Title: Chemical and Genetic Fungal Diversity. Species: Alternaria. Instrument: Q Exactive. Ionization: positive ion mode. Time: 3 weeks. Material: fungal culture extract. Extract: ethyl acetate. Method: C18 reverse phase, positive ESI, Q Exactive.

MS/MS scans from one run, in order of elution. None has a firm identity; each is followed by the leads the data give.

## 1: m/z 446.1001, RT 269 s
dominant (30-100%):
325.062	343.073 [C17H15N2O4S+ loss of C3H5NO3]	382.102 [C19H16N3O6+ loss of CH4OS]
intermediate (5-30%):
269.073 [C15H13N2OS+ loss of C5H7NO6]	297.068 [C16H13N2O2S+ loss of C4H7NO5]	299.084 [C16H15N2O2S+ loss of C4H5NO5]	326.065	336.097 [C18H14N3O4+ loss of C2H6O3S]	344.076	371.068 [C18H15N2O5S+ loss of C2H5NO2]	395.109	409.272	410.276	427.282
What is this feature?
Ion C20H20N3O7S+, likely [M+H]+ of C20H19N3O7S; structure open. Confidence 0.92.

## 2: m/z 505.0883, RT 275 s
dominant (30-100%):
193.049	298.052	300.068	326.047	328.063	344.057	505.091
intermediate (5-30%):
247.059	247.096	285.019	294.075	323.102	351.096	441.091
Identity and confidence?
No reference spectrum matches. No confident formula.

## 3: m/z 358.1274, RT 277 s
dominant (30-100%):
177.088	340.117 [C19H18NO5+ loss of H2O]
intermediate (5-30%):
69.033 [C4H5O+]	109.101 [C8H13+]	207.098	298.070 [C16H12NO5+ loss of C3H8O]	322.106 [C19H16NO4+ loss of 2 H2O]	341.120
minor (0-5%):
58.065	81.070	95.085	145.101	147.116	272.091 [C15H14NO4+ loss of C4H6O2]
Identity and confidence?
Best ion formula, uncertain: C19H20NO6+. Confidence 0.51.

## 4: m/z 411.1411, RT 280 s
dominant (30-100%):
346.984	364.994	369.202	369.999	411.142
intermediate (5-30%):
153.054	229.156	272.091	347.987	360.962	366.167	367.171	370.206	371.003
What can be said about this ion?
Best ion formula, uncertain: C23H23O7+. A better scan would help confirm this. Much of the strong signal is not assigned to this ion.

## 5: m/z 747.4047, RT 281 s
dominant (30-100%):
383.182 [C21H28NaO5+]	387.213 [C21H32NaO5+]
intermediate (5-30%):
163.036 [C7H8NaO3+]	229.156 [C14H22NaO+]	243.135 [C14H20NaO2+]	369.202 [C21H30NaO4+]	384.185	388.216
minor (0-5%):
247.166	385.191	386.197	401.190
Best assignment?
Best ion formula, uncertain: C42H60NaO10+. Confidence 0.58.

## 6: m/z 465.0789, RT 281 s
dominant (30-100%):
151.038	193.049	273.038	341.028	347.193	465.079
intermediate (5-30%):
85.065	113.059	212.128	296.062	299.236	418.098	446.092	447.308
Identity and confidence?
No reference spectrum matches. No confident formula. By mass alone: 113.059 C6H9O2+, 85.065 C5H9O+.

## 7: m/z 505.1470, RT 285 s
dominant (30-100%):
191.070 [C11H11O3+]	203.070 [C12H11O3+]	217.085 [C13H13O3+]	271.059 [C15H11O5+]	461.122 [C26H21O8+ loss of C2H4O]	505.153 [precursor]
intermediate (5-30%):
229.085 [C14H13O3+]	235.095 [C13H15O4+]	247.060 [C13H11O5+]	247.096 [C14H15O4+]	326.047	344.057	462.123	487.141
Which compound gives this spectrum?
Best ion formula, uncertain: C28H25O9+. Confidence 0.51.

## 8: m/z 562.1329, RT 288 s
dominant (30-100%):
270.075 [C15H12NO4+]	271.082 [C15H13NO4+•]
intermediate (5-30%):
151.038 [C8H7O3+]	203.033 [C11H7O4+]	242.081 [C14H12NO3+]	243.064 [C14H11O4+]	244.096 [C14H14NO3+]	272.090 [C15H14NO4+]	273.039 [C14H9O6+]	275.054 [C14H11O6+]	288.086 [C15H14NO5+]	289.093 [C15H15NO5+•]	310.070 [C17H12NO5+]
minor (0-5%):
282.075 [C16H12NO4+]
Annotation?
Ion C29H24NO11+, likely [M+H]+ of C29H23NO11; structure open. Confidence 0.74.

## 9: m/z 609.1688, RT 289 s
dominant (30-100%):
272.091 [C15H14NO4+]	298.070 [C16H12NO5+]
intermediate (5-30%):
195.028 [C9H7O5+]	217.049 [C12H9O4+]	231.065 [C13H11O4+]	259.060 [C14H11O5+]	299.073	314.047	486.116 [C27H20NO8+ loss of C3H9NO4]	508.066	512.133 [C29H22NO8+ loss of CH7NO4]	514.112 [C28H20NO9+ loss of C2H9NO3]	528.127 [C29H22NO9+ loss of CH7NO3]	574.133 [C30H24NO11+ loss of H2O + NH3]
What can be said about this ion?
Best ion formula, uncertain: C30H29N2O12+. Another ion of the same compound would help confirm this. Confidence 0.86.

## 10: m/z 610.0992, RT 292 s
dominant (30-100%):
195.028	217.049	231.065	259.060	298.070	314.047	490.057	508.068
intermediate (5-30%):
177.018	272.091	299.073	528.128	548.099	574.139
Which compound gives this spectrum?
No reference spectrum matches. Candidate ion formulas, none certain: C29H24NO12S+ (93% of fragment height). If C29H24NO12S+: fragment formulas: 548.099 C28H22NO9S+, 528.128 C29H22NO9+, 508.068 C25H18NO9S+, 490.057 C25H16NO8S+, 314.047 C16H12NO4S+, 298.070 C16H12NO5+, 272.091 C15H14NO4+, 259.060 C14H11O5+, 231.065 C13H11O4+, 217.049 C12H9O4+, 195.028 C9H7O5+, 177.018 C9H5O4+.

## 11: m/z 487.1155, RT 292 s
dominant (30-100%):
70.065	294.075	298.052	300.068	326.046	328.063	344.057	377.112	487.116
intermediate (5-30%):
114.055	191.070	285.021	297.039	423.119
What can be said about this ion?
Reads as iron adduct ion (FeC16H33NO10S+). Confidence 0.54.

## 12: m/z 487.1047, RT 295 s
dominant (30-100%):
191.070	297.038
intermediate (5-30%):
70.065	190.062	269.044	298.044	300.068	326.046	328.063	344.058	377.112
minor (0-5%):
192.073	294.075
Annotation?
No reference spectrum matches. No confident formula. By mass alone: 70.065 C4H8N+.

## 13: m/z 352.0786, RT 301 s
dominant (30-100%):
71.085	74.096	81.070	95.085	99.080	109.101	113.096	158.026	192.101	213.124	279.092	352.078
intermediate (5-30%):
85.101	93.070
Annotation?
Best ion formula, uncertain: C17H15NNaO6+. Another ion of the same compound would help confirm this.

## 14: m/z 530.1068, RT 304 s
dominant (30-100%):
259.059 [C14H11O5+]	512.096 [C28H18NO9+ loss of H2O]	513.083	530.106 [precursor]
intermediate (5-30%):
243.028 [C13H7O5+]	272.054 [C14H10NO5+]	273.038 [C14H9O6+]	315.049 [C16H11O7+]	444.107 [C25H18NO7+ loss of C3H2O3]	445.090 [C25H17O8+ loss of C3H3NO2]	457.089 [C26H17O8+ loss of C2H3NO2]	467.074 [C27H15O8+ loss of CH5NO2]	468.108	485.085 [C27H17O9+ loss of CH3NO]
What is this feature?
Ion C28H20NO10+, likely [M+H]+ of C28H19NO10; structure open. Confidence 0.82.

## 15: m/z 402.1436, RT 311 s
dominant (30-100%):
384.133 [C23H18N3O3+ loss of H2O]	402.145 [precursor]
intermediate (5-30%):
357.122 [C22H17N2O3+ loss of CH3NO]	385.136
minor (0-5%):
261.146	369.109
What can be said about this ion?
Ion C23H20N3O4+, likely [M+H]+ of C23H19N3O4; structure open. Confidence 0.87.
